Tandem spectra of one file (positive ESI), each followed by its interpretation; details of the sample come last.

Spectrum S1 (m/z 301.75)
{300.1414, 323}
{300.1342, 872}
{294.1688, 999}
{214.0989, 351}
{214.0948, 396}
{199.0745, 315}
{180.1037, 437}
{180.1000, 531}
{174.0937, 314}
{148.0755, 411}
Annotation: No annotation. Retention time: 16.6 min.

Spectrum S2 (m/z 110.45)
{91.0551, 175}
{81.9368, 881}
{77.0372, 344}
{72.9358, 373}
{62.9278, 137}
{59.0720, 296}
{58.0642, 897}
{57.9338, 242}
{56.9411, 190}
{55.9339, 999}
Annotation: Unknown. Retention time: 16.6 min.

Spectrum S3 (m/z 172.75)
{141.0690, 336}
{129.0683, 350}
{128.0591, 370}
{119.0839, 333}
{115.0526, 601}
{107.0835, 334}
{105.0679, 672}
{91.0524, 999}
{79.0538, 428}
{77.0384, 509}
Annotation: Not annotated. Retention time: 16.6 min.

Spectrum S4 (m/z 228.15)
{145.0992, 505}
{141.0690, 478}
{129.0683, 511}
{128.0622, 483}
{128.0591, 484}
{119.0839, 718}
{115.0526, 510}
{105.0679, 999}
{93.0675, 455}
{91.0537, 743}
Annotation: Not annotated. Retention time: 16.6 min.

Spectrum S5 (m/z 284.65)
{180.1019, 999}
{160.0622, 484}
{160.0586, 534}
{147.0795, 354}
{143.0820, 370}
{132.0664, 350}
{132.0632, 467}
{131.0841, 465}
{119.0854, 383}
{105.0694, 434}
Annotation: Not annotated. Retention time: 16.6 min.

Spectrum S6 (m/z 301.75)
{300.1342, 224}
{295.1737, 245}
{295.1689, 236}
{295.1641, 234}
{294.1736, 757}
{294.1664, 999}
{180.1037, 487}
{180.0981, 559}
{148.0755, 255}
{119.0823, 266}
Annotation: Unknown. Retention time: 16.6 min.

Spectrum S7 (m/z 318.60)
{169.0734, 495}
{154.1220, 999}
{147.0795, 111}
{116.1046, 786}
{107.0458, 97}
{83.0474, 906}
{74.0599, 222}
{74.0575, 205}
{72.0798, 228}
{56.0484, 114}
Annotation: Small ions: 74.0599 C3H8NO+. Retention time: 16.6 min.

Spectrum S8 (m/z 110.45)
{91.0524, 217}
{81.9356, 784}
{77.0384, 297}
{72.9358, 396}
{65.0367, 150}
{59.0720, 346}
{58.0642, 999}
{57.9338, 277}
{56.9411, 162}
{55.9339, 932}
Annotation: Not annotated. Retention time: 16.6 min.

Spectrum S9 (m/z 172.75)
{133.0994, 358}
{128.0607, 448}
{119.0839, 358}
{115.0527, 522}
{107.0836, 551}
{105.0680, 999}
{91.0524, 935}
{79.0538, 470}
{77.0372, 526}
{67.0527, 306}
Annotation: No confident match or formula. Retention time: 16.6 min.

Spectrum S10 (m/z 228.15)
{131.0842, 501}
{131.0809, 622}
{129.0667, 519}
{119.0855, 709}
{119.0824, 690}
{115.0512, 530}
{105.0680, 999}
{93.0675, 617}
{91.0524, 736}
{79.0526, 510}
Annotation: Small ions: 119.0855 C9H11+. Retention time: 16.6 min.

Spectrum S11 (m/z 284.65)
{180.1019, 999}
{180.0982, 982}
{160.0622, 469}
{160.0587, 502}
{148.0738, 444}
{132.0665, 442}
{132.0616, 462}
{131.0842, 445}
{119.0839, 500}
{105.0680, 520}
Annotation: No confident match or formula. Retention time: 16.6 min.

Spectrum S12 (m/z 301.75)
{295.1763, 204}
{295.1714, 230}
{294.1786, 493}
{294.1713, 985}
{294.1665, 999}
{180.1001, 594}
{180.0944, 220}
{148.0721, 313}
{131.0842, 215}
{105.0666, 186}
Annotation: No annotation. Retention time: 16.6 min.

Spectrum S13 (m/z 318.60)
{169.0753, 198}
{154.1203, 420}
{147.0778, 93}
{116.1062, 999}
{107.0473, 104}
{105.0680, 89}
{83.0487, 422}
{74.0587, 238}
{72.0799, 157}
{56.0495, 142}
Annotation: Small ions: 83.0487 C5H7O+, 56.0495 C3H6N+. Retention time: 16.6 min.

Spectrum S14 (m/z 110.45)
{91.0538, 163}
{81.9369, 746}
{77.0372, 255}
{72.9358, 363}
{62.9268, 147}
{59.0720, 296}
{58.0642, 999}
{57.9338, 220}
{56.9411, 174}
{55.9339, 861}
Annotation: No confident match or formula. Retention time: 16.6 min.

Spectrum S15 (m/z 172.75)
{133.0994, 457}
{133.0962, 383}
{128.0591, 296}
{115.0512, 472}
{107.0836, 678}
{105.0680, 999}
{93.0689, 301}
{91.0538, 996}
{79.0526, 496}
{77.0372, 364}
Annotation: No confident match or formula. Retention time: 16.6 min.

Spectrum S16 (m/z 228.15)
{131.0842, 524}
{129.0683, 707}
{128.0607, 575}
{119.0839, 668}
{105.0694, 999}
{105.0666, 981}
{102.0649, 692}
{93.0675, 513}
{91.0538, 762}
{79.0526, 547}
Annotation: No confident match or formula. Retention time: 16.6 min.

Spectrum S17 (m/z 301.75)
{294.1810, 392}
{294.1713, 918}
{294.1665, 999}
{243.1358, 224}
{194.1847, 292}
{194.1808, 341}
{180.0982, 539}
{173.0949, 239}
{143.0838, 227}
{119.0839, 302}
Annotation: Unassigned. Retention time: 16.6 min.

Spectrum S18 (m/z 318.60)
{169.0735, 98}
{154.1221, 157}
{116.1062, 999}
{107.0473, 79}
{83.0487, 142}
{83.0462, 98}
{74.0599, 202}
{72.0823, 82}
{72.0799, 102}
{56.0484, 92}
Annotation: Small ions: 83.0487 C5H7O+, 74.0599 C3H8NO+. Retention time: 16.6 min.

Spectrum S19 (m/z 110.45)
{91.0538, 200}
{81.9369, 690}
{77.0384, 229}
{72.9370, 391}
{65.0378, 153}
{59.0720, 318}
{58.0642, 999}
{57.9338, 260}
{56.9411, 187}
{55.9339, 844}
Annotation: Unassigned. Retention time: 16.6 min.

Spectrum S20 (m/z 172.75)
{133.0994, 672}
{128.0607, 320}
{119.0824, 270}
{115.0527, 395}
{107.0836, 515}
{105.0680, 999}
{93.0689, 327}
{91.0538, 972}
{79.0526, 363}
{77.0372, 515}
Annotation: Unassigned. Retention time: 16.6 min.

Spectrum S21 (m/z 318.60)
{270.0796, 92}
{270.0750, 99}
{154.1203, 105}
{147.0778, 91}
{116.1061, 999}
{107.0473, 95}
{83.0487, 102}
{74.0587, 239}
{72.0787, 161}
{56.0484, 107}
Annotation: Small ions: 83.0487 C5H7O+. Retention time: 16.6 min.

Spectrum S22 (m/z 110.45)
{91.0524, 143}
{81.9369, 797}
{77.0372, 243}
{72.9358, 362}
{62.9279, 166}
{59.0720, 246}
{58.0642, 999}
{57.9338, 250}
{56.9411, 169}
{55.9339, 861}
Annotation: Unknown. Retention time: 16.6 min.

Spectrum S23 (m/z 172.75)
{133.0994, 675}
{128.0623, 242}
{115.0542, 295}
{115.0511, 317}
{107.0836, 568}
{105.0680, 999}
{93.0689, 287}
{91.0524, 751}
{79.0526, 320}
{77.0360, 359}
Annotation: Unassigned. Retention time: 16.6 min.

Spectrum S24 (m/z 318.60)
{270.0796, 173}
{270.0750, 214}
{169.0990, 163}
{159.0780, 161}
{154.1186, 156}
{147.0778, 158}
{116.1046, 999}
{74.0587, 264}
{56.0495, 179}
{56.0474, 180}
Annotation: Small ions: 56.0495 C3H6N+. Retention time: 16.6 min.

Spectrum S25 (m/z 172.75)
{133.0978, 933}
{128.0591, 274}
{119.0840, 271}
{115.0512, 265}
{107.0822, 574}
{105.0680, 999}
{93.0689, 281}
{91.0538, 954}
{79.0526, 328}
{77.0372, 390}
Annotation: Unassigned. Retention time: 16.7 min.

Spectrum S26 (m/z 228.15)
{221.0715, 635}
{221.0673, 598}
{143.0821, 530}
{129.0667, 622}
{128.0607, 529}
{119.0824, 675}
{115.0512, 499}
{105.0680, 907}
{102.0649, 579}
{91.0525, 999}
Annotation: No annotation. Retention time: 16.7 min.

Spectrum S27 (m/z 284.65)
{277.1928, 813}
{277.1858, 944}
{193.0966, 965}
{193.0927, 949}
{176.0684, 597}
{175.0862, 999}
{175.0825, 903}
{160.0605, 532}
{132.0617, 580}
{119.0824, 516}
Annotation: No confident match or formula. Retention time: 16.7 min.

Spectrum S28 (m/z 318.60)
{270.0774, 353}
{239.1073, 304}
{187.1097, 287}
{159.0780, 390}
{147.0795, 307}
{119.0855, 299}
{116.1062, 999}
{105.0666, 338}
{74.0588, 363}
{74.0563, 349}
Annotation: No annotation. Retention time: 16.7 min.

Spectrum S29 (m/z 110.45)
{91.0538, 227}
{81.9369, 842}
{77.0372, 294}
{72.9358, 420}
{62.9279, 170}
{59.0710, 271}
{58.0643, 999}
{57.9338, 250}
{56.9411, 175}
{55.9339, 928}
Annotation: No annotation. Retention time: 16.7 min.

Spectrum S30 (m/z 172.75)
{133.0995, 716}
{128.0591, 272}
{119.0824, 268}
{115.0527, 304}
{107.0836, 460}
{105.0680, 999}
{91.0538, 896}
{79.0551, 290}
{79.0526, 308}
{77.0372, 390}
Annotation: No confident match or formula. Retention time: 16.7 min.

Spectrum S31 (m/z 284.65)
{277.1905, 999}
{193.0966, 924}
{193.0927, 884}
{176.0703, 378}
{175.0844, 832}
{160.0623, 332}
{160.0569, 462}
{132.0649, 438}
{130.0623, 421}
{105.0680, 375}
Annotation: Not annotated. Retention time: 16.7 min.

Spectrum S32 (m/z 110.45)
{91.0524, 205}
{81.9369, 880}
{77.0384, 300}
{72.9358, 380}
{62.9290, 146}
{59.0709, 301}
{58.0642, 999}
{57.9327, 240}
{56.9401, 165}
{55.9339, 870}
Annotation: Not annotated. Retention time: 16.7 min.

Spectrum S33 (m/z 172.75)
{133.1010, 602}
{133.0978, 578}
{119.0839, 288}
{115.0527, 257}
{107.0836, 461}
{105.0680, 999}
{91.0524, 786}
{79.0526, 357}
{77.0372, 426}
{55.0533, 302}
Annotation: Not annotated. Retention time: 16.7 min.

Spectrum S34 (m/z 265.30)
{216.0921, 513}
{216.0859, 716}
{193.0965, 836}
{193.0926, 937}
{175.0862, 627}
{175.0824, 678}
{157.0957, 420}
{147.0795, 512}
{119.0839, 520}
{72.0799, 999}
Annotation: Unassigned. Retention time: 16.7 min.

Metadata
Source given for the study: Water
Method: in-house method, reversed-phase LC-HRMS
Material: river water passive sampler extract
Tags: Network
